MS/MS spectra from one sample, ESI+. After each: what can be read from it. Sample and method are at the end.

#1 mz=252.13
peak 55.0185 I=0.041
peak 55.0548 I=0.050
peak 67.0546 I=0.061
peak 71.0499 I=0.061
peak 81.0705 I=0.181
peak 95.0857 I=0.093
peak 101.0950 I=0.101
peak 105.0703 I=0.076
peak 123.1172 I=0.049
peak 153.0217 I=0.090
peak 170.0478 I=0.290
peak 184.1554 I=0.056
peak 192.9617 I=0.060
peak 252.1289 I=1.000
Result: Not annotated. tR 3.2 min.

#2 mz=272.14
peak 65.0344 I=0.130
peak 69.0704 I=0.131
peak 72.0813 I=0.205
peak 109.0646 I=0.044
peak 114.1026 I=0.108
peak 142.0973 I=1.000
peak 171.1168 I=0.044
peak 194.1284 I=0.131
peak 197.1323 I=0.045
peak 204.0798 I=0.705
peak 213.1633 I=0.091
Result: Fragments with one fitting formula: 114.1026 C5H12N3+, 72.0813 C4H10N+, 69.0704 C5H9+. tR 3.2 min.

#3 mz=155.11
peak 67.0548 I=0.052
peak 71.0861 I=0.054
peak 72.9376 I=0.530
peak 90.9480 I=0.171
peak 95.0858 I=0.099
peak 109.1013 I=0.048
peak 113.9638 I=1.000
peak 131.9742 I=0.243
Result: Unassigned. tR 3.2 min.

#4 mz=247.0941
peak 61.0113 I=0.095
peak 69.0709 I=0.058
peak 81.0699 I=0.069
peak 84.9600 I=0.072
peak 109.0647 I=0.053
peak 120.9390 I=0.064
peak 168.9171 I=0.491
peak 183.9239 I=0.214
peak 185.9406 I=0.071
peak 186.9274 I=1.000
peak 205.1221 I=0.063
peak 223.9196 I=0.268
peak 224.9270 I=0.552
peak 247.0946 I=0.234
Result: Fragments with one fitting formula: 109.0647 C7H9O+, 81.0699 C6H9+. tR 3.3 min.

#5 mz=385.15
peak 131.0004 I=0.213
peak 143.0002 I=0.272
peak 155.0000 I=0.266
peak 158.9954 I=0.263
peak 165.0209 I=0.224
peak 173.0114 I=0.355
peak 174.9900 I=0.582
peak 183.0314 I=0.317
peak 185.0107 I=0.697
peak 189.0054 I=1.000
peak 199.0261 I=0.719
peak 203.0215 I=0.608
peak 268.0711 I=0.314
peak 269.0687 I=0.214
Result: No annotation. tR 3.3 min.

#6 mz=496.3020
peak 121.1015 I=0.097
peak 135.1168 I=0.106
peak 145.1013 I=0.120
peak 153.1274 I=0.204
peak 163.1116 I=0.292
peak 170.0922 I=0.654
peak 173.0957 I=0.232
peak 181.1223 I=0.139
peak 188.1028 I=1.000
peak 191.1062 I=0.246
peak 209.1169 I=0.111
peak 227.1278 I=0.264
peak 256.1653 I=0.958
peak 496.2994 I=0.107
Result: Fragments with one fitting formula: 170.0922 C7H12N3O2+, 153.1274 C10H17O+, 145.1013 C11H13+. tR 3.3 min.

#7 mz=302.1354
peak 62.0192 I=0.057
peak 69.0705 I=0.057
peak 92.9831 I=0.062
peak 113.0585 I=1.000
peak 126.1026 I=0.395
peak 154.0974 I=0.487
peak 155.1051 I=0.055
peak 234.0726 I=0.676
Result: Fragments with one fitting formula: 154.0974 C7H12N3O+, 126.1026 C6H12N3+, 69.0705 C5H9+. tR 3.4 min.

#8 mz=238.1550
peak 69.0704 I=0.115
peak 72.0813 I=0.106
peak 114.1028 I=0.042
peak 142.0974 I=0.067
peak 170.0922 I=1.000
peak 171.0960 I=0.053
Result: Fragments with one fitting formula: 170.0922 C7H12N3O2+, 142.0974 C6H12N3O+, 72.0813 C4H10N+, 69.0704 C5H9+. tR 3.4 min.

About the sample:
Source: Euphorbiaceae
Instrument: Q-Exactive Plus
Preparation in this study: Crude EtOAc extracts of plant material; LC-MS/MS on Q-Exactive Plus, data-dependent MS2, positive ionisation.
Method: Q-Exactive Plus, ddMS2, positive mode
Extract: ethyl acetate
Material: plant crude extract
Setting: New Caledonia
Study: New Caledonian Euphorbiaceae part2
Accession: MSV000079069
